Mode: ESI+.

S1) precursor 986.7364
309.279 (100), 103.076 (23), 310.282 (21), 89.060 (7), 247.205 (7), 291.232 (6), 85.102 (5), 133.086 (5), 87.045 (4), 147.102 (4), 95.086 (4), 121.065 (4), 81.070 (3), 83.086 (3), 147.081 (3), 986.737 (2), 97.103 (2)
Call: Fragments with one fitting formula: 89.060 C4H9O2+, 85.102 C6H13+. RT 10.6 min.

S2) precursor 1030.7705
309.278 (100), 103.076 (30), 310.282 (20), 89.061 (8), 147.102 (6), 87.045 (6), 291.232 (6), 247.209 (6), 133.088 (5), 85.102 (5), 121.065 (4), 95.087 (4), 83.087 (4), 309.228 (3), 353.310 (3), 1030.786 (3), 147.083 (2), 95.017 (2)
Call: Fragments with one fitting formula: 89.061 C4H9O2+, 87.045 C4H7O2+. RT 10.6 min.

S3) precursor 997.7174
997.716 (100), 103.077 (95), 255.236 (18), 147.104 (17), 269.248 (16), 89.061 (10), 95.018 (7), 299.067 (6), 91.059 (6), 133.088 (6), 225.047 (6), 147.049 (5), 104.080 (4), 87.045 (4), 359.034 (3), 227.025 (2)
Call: Fragments with one fitting formula: 103.077 C5H11O2+, 89.061 C4H9O2+. RT 10.6 min.

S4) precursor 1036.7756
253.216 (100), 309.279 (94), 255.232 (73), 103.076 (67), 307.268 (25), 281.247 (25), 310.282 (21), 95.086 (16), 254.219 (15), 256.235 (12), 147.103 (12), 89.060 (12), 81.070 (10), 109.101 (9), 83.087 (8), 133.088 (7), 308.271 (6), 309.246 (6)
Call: Fragments with one fitting formula: 95.086 C7H11+, 89.060 C4H9O2+, 83.087 C6H11+, 81.070 C6H9+. RT 10.6 min.

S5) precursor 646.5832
103.076 (100, C5H11O2+), 200.238 (100, C13H30N+), 269.251 (66, C17H33O2+), 295.268 (57), 291.119 (45), 89.061 (42), 347.182 (41), 281.249 (35, C18H33O2+), 309.282 (26, C20H37O2+), 147.118 (21, C11H15+), 95.087 (20, C7H11+), 81.071 (19, C6H9+), 441.295 (14), 235.054 (14), 255.235 (12, C16H31O2+), 221.998 (11), 97.019 (11), 399.029 (11)
Call: Tentative composition C41H76NO4+. A better scan would help confirm this. Confidence 0.63. RT 10.6 min.

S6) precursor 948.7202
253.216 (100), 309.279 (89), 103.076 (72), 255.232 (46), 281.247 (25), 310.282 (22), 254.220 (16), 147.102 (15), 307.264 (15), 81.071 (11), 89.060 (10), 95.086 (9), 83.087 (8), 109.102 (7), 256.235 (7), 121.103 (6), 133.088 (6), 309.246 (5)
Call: Fragments with one fitting formula: 121.103 C9H13+, 109.102 C8H13+, 95.086 C7H11+, 89.060 C4H9O2+, 83.087 C6H11+, 81.071 C6H9+. RT 10.6 min.

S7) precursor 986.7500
309.279 (100, C20H37O2+), 103.076 (69, C5H11O2+), 310.282 (20), 89.060 (13), 147.104 (13, C7H15O3+), 133.088 (6), 986.756 (6, C55H104NO13+ (precursor)), 291.237 (6), 309.246 (5), 225.046 (5), 104.080 (5), 247.209 (5, C17H27O+), 87.046 (4, C4H7O2+), 95.087 (4, C7H11+), 121.066 (4, C8H9O+), 81.071 (4, C6H9+), 85.102 (4, C6H13+), 147.049 (4)
Call: Tentative composition C55H104NO13+. Confidence 0.53. RT 10.7 min.
Chance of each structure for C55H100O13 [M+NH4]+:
  CCCCCCCCC=CCCCCCCCC(=O)OCCOCCOCCOCCOCCOCCOCCOCCOCCOCCOCCOc1ccc(CCCCCCCCC)cc1 (in silico): 0.17
  other: 0.83

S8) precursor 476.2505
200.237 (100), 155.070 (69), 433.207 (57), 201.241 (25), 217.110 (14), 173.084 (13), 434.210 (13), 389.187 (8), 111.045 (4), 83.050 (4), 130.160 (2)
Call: Ranked ion formulas (unconfirmed): C22H38NO10+, score 0.23. RT 10.7 min.

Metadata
Species: Homo sapiens
Acquired on: Q Exactive
Study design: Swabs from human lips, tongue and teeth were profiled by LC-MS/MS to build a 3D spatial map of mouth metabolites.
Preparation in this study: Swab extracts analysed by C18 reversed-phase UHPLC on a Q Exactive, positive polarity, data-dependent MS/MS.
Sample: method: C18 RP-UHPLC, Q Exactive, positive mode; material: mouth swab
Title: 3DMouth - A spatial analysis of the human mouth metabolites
